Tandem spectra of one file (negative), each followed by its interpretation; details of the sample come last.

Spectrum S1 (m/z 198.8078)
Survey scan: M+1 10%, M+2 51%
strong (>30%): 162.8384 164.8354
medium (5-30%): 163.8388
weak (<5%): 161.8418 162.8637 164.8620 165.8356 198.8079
Reads as inorganic or metal-containing ion. (p = 0.80). Eluted at 439 s. Collision energy 40.

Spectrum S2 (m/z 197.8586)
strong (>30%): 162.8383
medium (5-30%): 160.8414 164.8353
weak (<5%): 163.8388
Reads as inorganic or metal-containing ion. (p = 0.80) The spectrum may be mixed. Eluted at 439 s. Collision energy 40.

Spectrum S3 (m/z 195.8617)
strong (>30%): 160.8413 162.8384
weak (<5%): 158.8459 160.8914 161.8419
Reads as inorganic or metal-containing ion. (p = 0.80) The spectrum may be mixed. Eluted at 439 s. Collision energy 40.

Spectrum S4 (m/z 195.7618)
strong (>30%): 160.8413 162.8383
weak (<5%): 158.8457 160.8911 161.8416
Reads as inorganic or metal-containing ion. (p = 0.80) The spectrum may be mixed. Eluted at 439 s. Collision energy 40.

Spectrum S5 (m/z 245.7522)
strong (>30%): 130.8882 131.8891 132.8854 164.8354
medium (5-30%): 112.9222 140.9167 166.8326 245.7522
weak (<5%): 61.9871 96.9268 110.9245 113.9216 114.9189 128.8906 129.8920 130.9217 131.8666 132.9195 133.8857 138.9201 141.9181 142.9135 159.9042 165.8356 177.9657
Reads as inorganic or metal-containing ion. (p = 0.80). Eluted at 439 s. Collision energy 40.

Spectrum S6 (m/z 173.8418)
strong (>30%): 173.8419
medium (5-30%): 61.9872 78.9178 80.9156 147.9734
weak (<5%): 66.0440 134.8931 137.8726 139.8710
Reads as inorganic or metal-containing ion. (p = 0.80). Eluted at 440 s. Collision energy 40.

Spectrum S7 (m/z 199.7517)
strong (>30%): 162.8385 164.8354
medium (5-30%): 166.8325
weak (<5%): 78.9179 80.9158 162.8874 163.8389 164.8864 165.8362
Reads as inorganic or metal-containing ion. (p = 0.80) The spectrum may be mixed. Eluted at 440 s. Collision energy 40.

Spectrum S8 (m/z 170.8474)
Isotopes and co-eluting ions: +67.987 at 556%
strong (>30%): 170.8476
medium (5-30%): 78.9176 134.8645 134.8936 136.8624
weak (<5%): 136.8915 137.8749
Reads as inorganic or metal-containing ion. (p = 0.80). Eluted at 440 s. Collision energy 40.

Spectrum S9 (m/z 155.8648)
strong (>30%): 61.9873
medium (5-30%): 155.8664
Reads as inorganic or metal-containing ion. This scan alone may not settle the call. (p = 0.78) The spectrum may be mixed. Eluted at 441 s. Collision energy 40.

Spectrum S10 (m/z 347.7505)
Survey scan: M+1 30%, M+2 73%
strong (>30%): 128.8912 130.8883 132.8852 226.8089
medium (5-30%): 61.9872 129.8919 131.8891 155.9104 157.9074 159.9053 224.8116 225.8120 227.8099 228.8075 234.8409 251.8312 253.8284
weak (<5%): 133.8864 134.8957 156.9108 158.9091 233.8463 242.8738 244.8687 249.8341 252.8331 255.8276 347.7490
Reads as inorganic or metal-containing ion. (p = 0.80). Eluted at 442 s. Collision energy 40.

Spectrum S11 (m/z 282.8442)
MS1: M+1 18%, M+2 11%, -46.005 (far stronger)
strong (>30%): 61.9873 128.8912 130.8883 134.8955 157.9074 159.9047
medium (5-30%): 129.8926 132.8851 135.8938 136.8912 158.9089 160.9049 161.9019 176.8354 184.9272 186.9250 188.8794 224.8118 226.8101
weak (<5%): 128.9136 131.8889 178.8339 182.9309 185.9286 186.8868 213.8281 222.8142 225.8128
Reads as inorganic or metal-containing ion. (p = 0.80). Eluted at 442 s. Collision energy 40.

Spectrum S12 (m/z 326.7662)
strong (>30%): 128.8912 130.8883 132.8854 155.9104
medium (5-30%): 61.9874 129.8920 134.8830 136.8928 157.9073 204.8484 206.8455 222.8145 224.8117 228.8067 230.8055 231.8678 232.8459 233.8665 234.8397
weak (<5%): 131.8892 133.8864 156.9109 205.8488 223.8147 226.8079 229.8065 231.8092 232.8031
Reads as inorganic or metal-containing ion. (p = 0.80) The spectrum may be mixed. Eluted at 443 s. Collision energy 40.

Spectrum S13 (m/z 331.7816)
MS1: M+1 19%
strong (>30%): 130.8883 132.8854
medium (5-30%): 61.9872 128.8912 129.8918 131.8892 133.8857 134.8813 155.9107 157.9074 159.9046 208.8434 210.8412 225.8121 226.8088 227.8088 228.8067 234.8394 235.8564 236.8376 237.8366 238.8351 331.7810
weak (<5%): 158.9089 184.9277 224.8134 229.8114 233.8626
Reads as inorganic or metal-containing ion. (p = 0.80). Eluted at 443 s. Collision energy 40.

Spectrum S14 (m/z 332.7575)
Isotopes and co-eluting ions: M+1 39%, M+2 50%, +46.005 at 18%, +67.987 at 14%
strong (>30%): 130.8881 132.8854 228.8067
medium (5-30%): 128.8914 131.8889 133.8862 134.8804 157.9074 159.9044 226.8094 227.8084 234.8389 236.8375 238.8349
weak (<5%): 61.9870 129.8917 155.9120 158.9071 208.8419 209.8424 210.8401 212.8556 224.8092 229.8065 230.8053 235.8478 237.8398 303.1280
Reads as inorganic or metal-containing ion. (p = 0.80). Eluted at 443 s. Collision energy 40.

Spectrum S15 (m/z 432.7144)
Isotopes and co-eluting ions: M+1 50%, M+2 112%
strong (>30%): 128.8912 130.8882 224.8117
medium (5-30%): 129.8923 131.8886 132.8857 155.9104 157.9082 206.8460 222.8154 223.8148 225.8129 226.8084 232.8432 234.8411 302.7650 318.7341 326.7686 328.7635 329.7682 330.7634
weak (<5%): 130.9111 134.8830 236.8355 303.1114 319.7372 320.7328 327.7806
Reads as inorganic or metal-containing ion. (p = 0.80). Eluted at 443 s. Collision energy 40.

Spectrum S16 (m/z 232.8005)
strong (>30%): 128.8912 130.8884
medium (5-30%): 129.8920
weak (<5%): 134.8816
Reads as inorganic or metal-containing ion. (p = 0.80) The spectrum may be mixed. Eluted at 444 s. Collision energy 40.

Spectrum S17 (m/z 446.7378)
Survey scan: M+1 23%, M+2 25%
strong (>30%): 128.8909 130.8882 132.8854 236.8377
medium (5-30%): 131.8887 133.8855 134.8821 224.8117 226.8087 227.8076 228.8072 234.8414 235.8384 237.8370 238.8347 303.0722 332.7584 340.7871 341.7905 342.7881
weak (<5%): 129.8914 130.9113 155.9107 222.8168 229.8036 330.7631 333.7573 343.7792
Reads as inorganic or metal-containing ion. (p = 0.65). Eluted at 444 s. Collision energy 40.

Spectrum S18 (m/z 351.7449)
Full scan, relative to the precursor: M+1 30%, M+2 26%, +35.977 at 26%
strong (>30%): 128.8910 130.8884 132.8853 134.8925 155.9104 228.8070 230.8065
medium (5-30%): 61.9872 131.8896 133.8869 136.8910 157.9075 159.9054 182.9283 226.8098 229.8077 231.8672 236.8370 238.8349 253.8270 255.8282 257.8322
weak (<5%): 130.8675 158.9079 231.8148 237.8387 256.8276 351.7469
Reads as inorganic or metal-containing ion. (p = 0.80). Eluted at 444 s. Collision energy 40.

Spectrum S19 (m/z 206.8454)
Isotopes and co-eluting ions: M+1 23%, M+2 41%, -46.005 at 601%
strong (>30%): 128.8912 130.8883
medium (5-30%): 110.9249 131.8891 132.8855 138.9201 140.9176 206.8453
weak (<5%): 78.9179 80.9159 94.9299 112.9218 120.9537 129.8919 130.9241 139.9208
Reads as inorganic or metal-containing ion. (p = 0.80). Eluted at 444 s. Collision energy 40.

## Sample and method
Species: Homo sapiens
Acquired on: Thermo Orbitrap Exploris 120
This injection: material: whole blood; method: negative ion mode, C18; chromatography: Reversed phase; ACQUITY UPLC BEH C18 (100 x 2.1mm,1.7um)
Study: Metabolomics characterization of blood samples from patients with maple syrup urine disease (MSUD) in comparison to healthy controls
